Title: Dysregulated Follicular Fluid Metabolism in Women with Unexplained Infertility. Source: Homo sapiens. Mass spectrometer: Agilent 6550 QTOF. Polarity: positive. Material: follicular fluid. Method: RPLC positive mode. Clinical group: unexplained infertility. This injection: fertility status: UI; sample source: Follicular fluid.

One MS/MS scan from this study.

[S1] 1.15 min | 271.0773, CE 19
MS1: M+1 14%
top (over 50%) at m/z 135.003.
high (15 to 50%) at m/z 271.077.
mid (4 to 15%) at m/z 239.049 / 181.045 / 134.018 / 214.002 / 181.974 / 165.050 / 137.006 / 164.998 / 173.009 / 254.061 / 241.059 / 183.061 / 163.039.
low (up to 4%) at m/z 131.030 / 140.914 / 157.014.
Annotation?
Ion formula probably C10H16NaO7+. Another ion of the same compound would help confirm this. Much of the strong signal is not assigned to this ion.
